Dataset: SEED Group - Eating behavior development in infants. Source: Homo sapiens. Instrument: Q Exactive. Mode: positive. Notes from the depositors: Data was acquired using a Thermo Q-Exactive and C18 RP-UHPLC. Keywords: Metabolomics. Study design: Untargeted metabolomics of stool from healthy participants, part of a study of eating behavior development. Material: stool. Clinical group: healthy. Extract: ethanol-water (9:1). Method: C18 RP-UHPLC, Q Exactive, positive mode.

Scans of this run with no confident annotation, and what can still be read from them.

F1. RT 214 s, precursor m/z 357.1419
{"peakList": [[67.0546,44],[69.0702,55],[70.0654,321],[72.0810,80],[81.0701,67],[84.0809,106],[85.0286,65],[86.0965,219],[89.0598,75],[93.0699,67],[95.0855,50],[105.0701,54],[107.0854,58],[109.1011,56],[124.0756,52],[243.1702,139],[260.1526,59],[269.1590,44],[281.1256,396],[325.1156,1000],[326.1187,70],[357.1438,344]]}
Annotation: Ion C17H22N2NaO5+, likely [M+Na]+ of C17H22N2O5; structure open. This scan alone may not settle the call. Estimated probability 0.72.
Peaks: 357.1438 = C17H22N2NaO5+ (precursor); 325.1156 = C16H18N2NaO4+ loss of CH4O; 281.1256 = C15H18N2NaO2+ loss of C2H4O3; 124.0756 = C7H10NO+; 109.1011 = C8H13+; 107.0854 = C8H11+; 105.0701 = C8H9+; 95.0855 = C7H11+; 93.0699 = C7H9+; 86.0965 = C5H12N+; 85.0286 = C4H5O2+; 84.0809 = C5H10N+; 81.0701 = C6H9+; 72.0810 = C4H10N+; 70.0654 = C4H8N+; 69.0702 = C5H9+; 67.0546 = C5H7+

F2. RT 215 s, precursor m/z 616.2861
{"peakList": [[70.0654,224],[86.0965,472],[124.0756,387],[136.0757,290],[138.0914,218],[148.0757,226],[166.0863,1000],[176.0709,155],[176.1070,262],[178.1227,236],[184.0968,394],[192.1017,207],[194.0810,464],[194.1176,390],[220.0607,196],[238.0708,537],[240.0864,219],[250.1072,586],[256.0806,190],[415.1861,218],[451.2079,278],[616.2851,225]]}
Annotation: Ion formula probably C31H42N3O10+. Estimated probability 0.51.
Peaks: 616.2851 = C31H42N3O10+ (precursor); 451.2079 = C22H31N2O8+; 415.1861 = C22H27N2O6+; 256.0806 = C11H14NO6+; 250.1072 = C13H16NO4+; 240.0864 = C11H14NO5+; 238.0708 = C11H12NO5+; 220.0607 = C11H10NO4+; 194.1176 = C11H16NO2+; 194.0810 = C10H12NO3+; 192.1017 = C11H14NO2+; 184.0968 = C9H14NO3+; 178.1227 = C11H16NO+; 176.1070 = C11H14NO+; 176.0709 = C10H10NO2+; 166.0863 = C9H12NO2+; 148.0757 = C9H10NO+; 138.0914 = C8H12NO+; 136.0757 = C8H10NO+; 124.0756 = C7H10NO+; 86.0965 = C5H12N+; 70.0654 = C4H8N+

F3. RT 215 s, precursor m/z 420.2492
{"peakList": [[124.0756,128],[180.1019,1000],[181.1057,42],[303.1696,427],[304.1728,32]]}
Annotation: Ion formula probably C22H34N3O5+. This scan alone may not settle the call. Estimated probability 0.78.
Peaks: 303.1696 = C17H23N2O3+; 180.1019 = C10H14NO2+; 124.0756 = C7H10NO+

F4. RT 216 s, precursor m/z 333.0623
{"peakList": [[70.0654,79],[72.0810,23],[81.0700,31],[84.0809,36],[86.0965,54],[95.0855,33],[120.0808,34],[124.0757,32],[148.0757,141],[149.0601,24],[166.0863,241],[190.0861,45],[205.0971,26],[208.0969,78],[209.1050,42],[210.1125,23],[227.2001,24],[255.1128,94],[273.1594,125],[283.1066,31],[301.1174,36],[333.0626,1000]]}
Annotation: Likely Sulfadimethoxine, COc1cc(NS(=O)(=O)c2ccc(N)cc2)nc(OC)n1 (C12H14N4O4S, [M+Na]+). Class: Benzene and substituted derivatives. This ion alone may not settle the call. Estimated probability 0.74.
Peaks: 333.0626 = C12H14N4NaO4S+ (precursor); 208.0969 = C11H14NO3+; 205.0971 = C11H13N2O2+; 190.0861 = C11H12NO2+; 166.0863 = C9H12NO2+; 149.0601 = C9H9O2+; 148.0757 = C9H10NO+; 124.0757 = C7H10NO+; 120.0808 = C8H10N+; 95.0855 = C7H11+; 84.0809 = C5H10N+; 81.0700 = C6H9+; 72.0810 = C4H10N+; 70.0654 = C4H8N+

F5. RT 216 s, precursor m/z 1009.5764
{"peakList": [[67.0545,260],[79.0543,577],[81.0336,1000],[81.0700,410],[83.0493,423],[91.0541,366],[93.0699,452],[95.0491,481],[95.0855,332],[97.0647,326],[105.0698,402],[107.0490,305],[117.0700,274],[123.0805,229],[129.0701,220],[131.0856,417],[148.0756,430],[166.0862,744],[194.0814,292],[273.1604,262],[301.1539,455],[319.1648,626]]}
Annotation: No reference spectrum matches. No confident formula. Low-mass fragments fit 131.0856 C10H11+, 129.0701 C10H9+, 123.0805 C8H11O+, 117.0700 C9H9+, 105.0698 C8H9+, 97.0647 C6H9O+, 95.0855 C7H11+, 95.0491 C6H7O+, 93.0699 C7H9+, 91.0541 C7H7+, 83.0493 C5H7O+, 81.0700 C6H9+, 81.0336 C5H5O+, 79.0543 C6H7+, 67.0545 C5H7+. Possible markers: 91.0541 (benzyl or tropylium).

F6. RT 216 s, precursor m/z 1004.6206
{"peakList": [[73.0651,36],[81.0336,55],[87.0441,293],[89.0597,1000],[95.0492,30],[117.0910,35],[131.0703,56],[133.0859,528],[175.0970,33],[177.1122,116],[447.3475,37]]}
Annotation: Likely OCCOCCOCCOCCOCCOCCOCCOCCOCCOCCOCCOCCOCCOCCOCCOCCOCCOCCOCCOCCOCCOCCO (C44H90O23, [M+NH4]+). Class: Organooxygen compounds. Estimated probability 0.74.
Ranked candidates for C44H90O23 [M+NH4]+: OCCOCCOCCOCCOCCOCCOCCOCCOCCOCCOCCOCCOCCOCCOCCOCCOCCOCCOCCOCCOCCOCCO, p=74%; something else, p=26%
Peaks: 177.1122 = C8H17O4+; 133.0859 = C6H13O3+; 131.0703 = C6H11O3+; 89.0597 = C4H9O2+; 87.0441 = C4H7O2+; 81.0336 = C5H5O+

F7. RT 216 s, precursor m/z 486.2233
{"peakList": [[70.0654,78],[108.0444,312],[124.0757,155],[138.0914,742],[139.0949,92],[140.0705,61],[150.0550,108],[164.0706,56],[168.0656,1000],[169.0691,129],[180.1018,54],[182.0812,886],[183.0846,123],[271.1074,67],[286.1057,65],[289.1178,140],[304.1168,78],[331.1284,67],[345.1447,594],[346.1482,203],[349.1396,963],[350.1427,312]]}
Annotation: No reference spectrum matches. Ranked ion formulas (unconfirmed): C25H32N3O7+ (score 0.29, explains 92%). Low-mass fragments fit 168.0656 C8H10NO3+, 140.0705 C7H10NO2+, 138.0914 C8H12NO+, 124.0757 C7H10NO+, 108.0444 C6H6NO+, 70.0654 C4H8N+.

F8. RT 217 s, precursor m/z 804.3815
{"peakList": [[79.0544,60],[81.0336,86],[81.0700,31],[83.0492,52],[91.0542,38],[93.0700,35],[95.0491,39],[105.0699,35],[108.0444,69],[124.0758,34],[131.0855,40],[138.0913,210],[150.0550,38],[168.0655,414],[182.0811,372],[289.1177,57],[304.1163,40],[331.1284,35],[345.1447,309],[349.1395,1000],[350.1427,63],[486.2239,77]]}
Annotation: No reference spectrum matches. No confident formula. Low-mass fragments fit 168.0655 C8H10NO3+, 138.0913 C8H12NO+, 108.0444 C6H6NO+, 83.0492 C5H7O+, 81.0336 C5H5O+, 79.0544 C6H7+.

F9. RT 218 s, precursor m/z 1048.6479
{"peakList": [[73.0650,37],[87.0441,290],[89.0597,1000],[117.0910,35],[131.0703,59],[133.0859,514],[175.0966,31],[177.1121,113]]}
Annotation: Tentatively OCCOCCOCCOCCOCCOCCOCCOCCOCCOCCOCCOCCOCCOCCOCCOCCOCCOCCOCCOCCOCCOCCOCCO (C46H94O24, [M+NH4]+). This scan alone may not settle the call. Estimated probability 0.61.
Ranked candidates for C46H94O24 [M+NH4]+: OCCOCCOCCOCCOCCOCCOCCOCCOCCOCCOCCOCCOCCOCCOCCOCCOCCOCCOCCOCCOCCOCCOCCO, p=61%; something else, p=39%
Peaks: 177.1121 = C8H17O4+; 133.0859 = C6H13O3+; 131.0703 = C6H11O3+; 89.0597 = C4H9O2+; 87.0441 = C4H7O2+

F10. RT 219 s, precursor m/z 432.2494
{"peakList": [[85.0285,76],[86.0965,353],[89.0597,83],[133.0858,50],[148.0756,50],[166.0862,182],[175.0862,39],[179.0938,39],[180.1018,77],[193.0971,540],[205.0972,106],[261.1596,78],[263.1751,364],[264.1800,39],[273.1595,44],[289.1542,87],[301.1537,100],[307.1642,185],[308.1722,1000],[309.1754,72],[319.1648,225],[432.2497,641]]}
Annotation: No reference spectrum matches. Ranked ion formulas (unconfirmed): C23H34N3O5+ (score 0.84, explains 96%). Top candidate: [M+H]+ of C23H33N3O5. If C23H34N3O5+: fragments: 319.1648 C17H23N2O4+, 307.1642 C16H23N2O4+, 301.1537 C17H21N2O3+, 289.1542 C16H21N2O3+, 273.1595 C16H21N2O2+, 263.1751 C15H23N2O2+, 261.1596 C15H21N2O2+, 205.0972 C11H13N2O2+, 193.0971 C10H13N2O2+, 180.1018 C10H14NO2+, 166.0862 C9H12NO2+, 148.0756 C9H10NO+, 86.0965 C5H12N+, 85.0285 C4H5O2+.

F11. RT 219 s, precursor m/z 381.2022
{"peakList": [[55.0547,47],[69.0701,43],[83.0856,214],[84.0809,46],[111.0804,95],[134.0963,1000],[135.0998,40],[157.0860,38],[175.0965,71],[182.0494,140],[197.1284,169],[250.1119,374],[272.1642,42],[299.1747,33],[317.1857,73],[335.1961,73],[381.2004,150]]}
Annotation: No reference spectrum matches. No confident formula. Low-mass fragments fit 134.0963 C9H12N+, 111.0804 C7H11O+, 83.0856 C6H11+.

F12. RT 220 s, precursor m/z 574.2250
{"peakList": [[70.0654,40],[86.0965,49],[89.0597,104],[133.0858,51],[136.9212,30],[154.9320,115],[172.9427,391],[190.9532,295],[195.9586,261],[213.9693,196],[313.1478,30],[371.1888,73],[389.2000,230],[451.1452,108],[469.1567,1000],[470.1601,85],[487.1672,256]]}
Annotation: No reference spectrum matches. No confident formula. Low-mass fragments fit 133.0858 C6H13O3+, 89.0597 C4H9O2+.

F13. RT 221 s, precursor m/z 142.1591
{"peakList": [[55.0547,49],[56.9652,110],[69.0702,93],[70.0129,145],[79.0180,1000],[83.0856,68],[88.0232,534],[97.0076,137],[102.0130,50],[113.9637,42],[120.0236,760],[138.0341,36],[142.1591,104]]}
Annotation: The ion is C9H20N+. Much of the strong signal is not assigned to this ion.

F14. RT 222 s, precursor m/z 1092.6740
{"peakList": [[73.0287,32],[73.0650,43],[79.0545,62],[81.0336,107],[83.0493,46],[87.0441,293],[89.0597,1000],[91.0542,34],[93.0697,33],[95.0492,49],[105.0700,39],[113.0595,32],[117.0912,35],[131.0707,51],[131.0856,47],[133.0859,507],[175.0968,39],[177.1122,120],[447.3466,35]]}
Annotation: Tentatively OCCOCCOCCOCCOCCOCCOCCOCCOCCOCCOCCOCCOCCOCCOCCOCCOCCOCCOCCOCCOCCOCCOCCOCCO (C48H98O25, [M+NH4]+). This scan alone may not settle the call. Estimated probability 0.65.
Ranked candidates for C48H98O25 [M+NH4]+: OCCOCCOCCOCCOCCOCCOCCOCCOCCOCCOCCOCCOCCOCCOCCOCCOCCOCCOCCOCCOCCOCCOCCOCCO, p=65%; something else, p=35%
Peaks: 177.1122 = C8H17O4+; 133.0859 = C6H13O3+; 131.0856 = C10H11+; 131.0707 = C6H11O3+; 95.0492 = C6H7O+; 89.0597 = C4H9O2+; 87.0441 = C4H7O2+; 83.0493 = C5H7O+; 81.0336 = C5H5O+; 79.0545 = C6H7+; 73.0650 = C4H9O+

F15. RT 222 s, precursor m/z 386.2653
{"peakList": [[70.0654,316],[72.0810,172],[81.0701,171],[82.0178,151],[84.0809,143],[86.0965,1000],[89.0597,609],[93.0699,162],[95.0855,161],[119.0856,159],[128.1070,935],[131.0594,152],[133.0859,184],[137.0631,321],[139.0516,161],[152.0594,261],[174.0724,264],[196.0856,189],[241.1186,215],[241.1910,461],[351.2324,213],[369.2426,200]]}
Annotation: Ion formula probably C19H36N3O5+. This scan alone may not settle the call. Estimated probability 0.69.
Peaks: 241.1910 = C13H25N2O2+; 241.1186 = C11H17N2O4+; 131.0594 = C8H7N2+; 128.1070 = C7H14NO+; 119.0856 = C9H11+; 95.0855 = C7H11+; 93.0699 = C7H9+; 86.0965 = C5H12N+; 84.0809 = C5H10N+; 81.0701 = C6H9+; 72.0810 = C4H10N+; 70.0654 = C4H8N+

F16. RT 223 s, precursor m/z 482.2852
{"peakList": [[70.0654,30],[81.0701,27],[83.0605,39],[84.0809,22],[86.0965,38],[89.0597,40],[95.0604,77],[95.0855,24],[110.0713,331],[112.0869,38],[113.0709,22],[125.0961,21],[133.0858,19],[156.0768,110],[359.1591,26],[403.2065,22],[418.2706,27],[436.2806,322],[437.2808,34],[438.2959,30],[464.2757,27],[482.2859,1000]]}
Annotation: Ion formula probably C24H40N3O7+. Class: Carboxylic acids and derivatives. Estimated probability 0.66.
Peaks: 482.2859 = C24H40N3O7+ (precursor); 464.2757 = C24H38N3O6+ loss of H2O; 438.2959 = C23H40N3O5+ loss of CO2; 436.2806 = C23H38N3O5+ loss of CH2O2; 418.2706 = C23H36N3O4+ loss of CH2O2 + H2O; 156.0768 = C6H10N3O2+; 125.0961 = C8H13O+; 113.0709 = C5H9N2O+; 112.0869 = C5H10N3+; 110.0713 = C5H8N3+; 95.0855 = C7H11+; 95.0604 = C5H7N2+; 86.0965 = C5H12N+; 84.0809 = C5H10N+; 83.0605 = C4H7N2+; 81.0701 = C6H9+; 70.0654 = C4H8N+

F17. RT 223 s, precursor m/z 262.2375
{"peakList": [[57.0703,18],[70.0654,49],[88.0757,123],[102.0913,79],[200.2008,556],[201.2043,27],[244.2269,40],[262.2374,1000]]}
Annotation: Likely 2-[2-(2-hydroxyethoxy)ethyl-octylamino]ethanol, CCCCCCCCN(CCO)CCOCCO (C14H31NO3, [M+H]+). Class: Organonitrogen compounds. Estimated probability 0.70.
Ranked candidates for C14H31NO3 [M+H]+: 2-[2-(2-hydroxyethoxy)ethyl-octylamino]ethanol, CCCCCCCCN(CCO)CCOCCO, p=70%; something else, p=30%
Peaks: 262.2374 = C14H32NO3+ (precursor); 244.2269 = C14H30NO2+ loss of H2O; 200.2008 = C12H26NO+ loss of C2H6O2; 102.0913 = C5H12NO+; 88.0757 = C4H10NO+; 70.0654 = C4H8N+

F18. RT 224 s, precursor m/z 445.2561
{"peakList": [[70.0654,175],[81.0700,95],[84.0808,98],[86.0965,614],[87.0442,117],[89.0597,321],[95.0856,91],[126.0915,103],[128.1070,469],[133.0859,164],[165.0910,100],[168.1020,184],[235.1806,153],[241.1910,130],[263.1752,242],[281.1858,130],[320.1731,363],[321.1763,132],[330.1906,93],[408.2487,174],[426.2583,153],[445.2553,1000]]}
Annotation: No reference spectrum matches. No confident formula. Low-mass fragments fit 133.0859 C6H13O3+, 128.1070 C7H14NO+, 126.0915 C7H12NO+, 95.0856 C7H11+, 89.0597 C4H9O2+, 87.0442 C4H7O2+, 86.0965 C5H12N+, 84.0808 C5H10N+, 81.0700 C6H9+, 70.0654 C4H8N+. Possible markers: 133.0859 (polyethylene glycol unit), 89.0597 (polyethylene glycol unit), 86.0965 (leucine or isoleucine immonium).

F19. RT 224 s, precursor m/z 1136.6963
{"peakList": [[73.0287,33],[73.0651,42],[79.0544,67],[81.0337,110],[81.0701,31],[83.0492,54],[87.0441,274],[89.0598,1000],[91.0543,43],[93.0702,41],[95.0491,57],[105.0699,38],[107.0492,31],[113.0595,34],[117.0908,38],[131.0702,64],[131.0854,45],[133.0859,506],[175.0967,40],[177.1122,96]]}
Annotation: Tentatively OCCOCCOCCOCCOCCOCCOCCOCCOCCOCCOCCOCCOCCOCCOCCOCCOCCOCCOCCOCCOCCOCCOCCOCCOCCO (C50H102O26, [M+NH4]+). Estimated probability 0.64.
Ranked candidates for C50H102O26 [M+NH4]+: OCCOCCOCCOCCOCCOCCOCCOCCOCCOCCOCCOCCOCCOCCOCCOCCOCCOCCOCCOCCOCCOCCOCCOCCOCCO, p=64%; something else, p=36%
Peaks: 177.1122 = C8H17O4+; 175.0967 = C8H15O4+; 133.0859 = C6H13O3+; 131.0854 = C10H11+; 131.0702 = C6H11O3+; 95.0491 = C6H7O+; 93.0702 = C7H9+; 91.0543 = C7H7+; 89.0598 = C4H9O2+; 87.0441 = C4H7O2+; 83.0492 = C5H7O+; 81.0337 = C5H5O+; 79.0544 = C6H7+; 73.0651 = C4H9O+

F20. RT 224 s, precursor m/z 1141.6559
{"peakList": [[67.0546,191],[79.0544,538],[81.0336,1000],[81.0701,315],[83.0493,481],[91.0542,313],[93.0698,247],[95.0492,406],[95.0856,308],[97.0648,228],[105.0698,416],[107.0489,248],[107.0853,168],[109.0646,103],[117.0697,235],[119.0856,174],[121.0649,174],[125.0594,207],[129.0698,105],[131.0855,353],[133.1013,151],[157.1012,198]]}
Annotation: Tentatively OCCOCCOCCOCCOCCOCCOCCOCCOCCOCCOCCOCCOCCOCCOCCOCCOCCOCCOCCOCCOCCOCCOCCOCCOCCO (C50H102O26, [M+Na]+). This ion alone may not settle the call. Estimated probability 0.61.
Peaks: 157.1012 = C12H13+; 133.1013 = C10H13+; 131.0855 = C10H11+; 129.0698 = C10H9+; 125.0594 = C7H9O2+; 121.0649 = C8H9O+; 119.0856 = C9H11+; 117.0697 = C9H9+; 109.0646 = C7H9O+; 107.0853 = C8H11+; 107.0489 = C7H7O+; 105.0698 = C8H9+; 97.0648 = C6H9O+; 95.0856 = C7H11+; 95.0492 = C6H7O+; 93.0698 = C7H9+; 91.0542 = C7H7+; 83.0493 = C5H7O+; 81.0701 = C6H9+; 81.0336 = C5H5O+; 79.0544 = C6H7+; 67.0546 = C5H7+

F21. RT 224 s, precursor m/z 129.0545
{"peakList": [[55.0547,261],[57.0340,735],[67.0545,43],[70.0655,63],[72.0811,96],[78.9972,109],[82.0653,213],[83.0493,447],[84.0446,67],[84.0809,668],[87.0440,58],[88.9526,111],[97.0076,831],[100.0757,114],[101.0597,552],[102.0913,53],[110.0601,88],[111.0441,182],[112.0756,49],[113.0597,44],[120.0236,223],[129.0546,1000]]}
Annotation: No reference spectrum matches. No confident formula. Neutral losses: H2O to 111.0441, CO to 101.0597, CH2O2 to 83.0493, C2H2O3 to 55.0547. Low-mass fragments fit 113.0597 C6H9O2+, 111.0441 C6H7O2+, 101.0597 C5H9O2+, 87.0440 C4H7O2+, 84.0446 C4H6NO+, 83.0493 C5H7O+, 67.0545 C5H7+, 57.0340 C3H5O+, 55.0547 C4H7+.

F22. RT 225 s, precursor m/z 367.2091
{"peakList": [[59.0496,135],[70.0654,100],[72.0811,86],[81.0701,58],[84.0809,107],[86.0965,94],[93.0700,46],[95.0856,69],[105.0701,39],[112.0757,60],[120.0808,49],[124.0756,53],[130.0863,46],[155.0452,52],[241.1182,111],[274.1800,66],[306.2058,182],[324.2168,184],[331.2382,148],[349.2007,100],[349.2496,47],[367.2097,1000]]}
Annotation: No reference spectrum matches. No confident formula. Low-mass fragments fit 155.0452 C6H7N2O3+, 130.0863 C6H12NO2+, 124.0756 C7H10NO+, 120.0808 C8H10N+, 112.0757 C6H10NO+, 105.0701 C8H9+, 95.0856 C7H11+, 93.0700 C7H9+, 86.0965 C5H12N+, 84.0809 C5H10N+, 81.0701 C6H9+, 72.0811 C4H10N+, 70.0654 C4H8N+, 59.0496 C3H7O+. Possible markers: 120.0808 (phenylalanine immonium), 86.0965 (leucine or isoleucine immonium), 84.0809 (lysine or pipecolate immonium).
